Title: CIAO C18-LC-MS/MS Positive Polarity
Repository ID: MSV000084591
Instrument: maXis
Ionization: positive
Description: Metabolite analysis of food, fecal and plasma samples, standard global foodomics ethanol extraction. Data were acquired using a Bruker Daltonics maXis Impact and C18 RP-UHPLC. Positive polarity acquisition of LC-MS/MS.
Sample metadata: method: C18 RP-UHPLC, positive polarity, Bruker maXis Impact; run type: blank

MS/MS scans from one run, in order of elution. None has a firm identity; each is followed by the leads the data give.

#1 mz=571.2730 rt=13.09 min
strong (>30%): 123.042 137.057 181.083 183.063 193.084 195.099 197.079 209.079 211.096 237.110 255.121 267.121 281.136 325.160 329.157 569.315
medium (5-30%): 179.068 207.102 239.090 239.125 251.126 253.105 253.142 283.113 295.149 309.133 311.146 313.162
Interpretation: Ranked ion formulas (unconfirmed): C26H44NaO12+ (96% of fragment height).

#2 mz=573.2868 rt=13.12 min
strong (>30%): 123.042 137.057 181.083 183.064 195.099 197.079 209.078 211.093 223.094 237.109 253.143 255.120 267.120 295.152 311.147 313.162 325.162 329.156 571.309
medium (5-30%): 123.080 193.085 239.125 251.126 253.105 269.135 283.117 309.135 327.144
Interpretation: Ranked ion formulas (unconfirmed): C26H46NaO12+ (95% of fragment height).

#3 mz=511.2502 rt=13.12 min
strong (>30%): 123.042 137.057 181.083 193.083 195.098 197.079 207.100 [C12H15O3+] 209.079 223.095 237.110 251.124 265.106 267.120 279.122 509.243 509.265 511.254 [C22H35N6O8+ (precursor)]
medium (5-30%): 123.080 165.051 177.088 179.069 249.111 253.104 253.141 [C10H17N6O2+] 281.134 293.136 295.115 325.164
Interpretation: Ion formula probably C22H35N6O8+. The call may need more than this one scan. (p = 0.70).
Possible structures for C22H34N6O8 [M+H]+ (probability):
- 0.45 CC(NC(=O)C1CCCN1C(=O)CNC(=O)C1CC(O)CN1C(=O)C1CCCN1C(=O)CN)C(=O)O
- 0.55 not listed

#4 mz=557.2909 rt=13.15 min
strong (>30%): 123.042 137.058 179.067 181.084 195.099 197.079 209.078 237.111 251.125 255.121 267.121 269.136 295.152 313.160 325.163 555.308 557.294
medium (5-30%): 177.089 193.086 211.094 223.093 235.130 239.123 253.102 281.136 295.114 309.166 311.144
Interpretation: Ranked ion formulas (unconfirmed): C26H46NaO11+ (95% of fragment height).

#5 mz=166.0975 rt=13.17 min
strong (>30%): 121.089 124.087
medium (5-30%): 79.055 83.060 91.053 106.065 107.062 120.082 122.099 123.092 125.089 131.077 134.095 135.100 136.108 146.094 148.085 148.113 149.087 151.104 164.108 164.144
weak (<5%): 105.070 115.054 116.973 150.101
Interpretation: Ion C8H12N3O+, likely [M+H]+ of C8H11N3O; structure open.

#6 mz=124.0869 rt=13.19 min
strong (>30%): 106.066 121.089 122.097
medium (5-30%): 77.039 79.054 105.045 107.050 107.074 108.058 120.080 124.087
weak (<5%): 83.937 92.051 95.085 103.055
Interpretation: The ion is C6H10N3+. May be an in-source fragment. Some main peaks are unassigned, so the spectrum may be mixed.

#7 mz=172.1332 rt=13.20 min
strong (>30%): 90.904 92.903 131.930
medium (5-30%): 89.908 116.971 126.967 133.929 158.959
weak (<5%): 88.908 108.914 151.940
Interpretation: Ion formula probably C9H18NO2+. Some main peaks are unassigned, so the spectrum may be mixed.

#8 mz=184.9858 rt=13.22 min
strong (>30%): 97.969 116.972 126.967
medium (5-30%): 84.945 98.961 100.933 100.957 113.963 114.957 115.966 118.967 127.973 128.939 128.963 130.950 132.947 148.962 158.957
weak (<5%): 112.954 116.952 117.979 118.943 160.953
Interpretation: Likely inorganic or metal-containing ion. (p = 0.80)

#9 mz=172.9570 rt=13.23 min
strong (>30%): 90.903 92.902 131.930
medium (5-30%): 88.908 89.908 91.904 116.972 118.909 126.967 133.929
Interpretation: Likely inorganic or metal-containing ion. (p = 0.80)

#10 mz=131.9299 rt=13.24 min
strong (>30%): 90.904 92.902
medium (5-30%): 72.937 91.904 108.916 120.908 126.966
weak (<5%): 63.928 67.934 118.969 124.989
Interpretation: Likely inorganic or metal-containing ion. (p = 0.80)

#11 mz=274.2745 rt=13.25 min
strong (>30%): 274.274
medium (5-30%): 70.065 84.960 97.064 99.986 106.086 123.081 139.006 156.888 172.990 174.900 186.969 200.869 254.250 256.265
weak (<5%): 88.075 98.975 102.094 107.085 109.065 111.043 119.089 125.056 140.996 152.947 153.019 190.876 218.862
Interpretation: Ion formula probably C16H36NO2+.

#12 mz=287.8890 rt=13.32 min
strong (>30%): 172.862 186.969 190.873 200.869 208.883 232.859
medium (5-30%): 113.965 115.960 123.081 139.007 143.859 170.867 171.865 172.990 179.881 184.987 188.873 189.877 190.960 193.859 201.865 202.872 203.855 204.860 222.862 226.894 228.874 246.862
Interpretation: Likely inorganic or metal-containing ion. (p = 0.80)

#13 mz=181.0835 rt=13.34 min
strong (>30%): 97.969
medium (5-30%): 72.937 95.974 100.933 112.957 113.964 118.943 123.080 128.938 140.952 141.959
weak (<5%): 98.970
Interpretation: Likely inorganic or metal-containing ion. (p = 0.80)
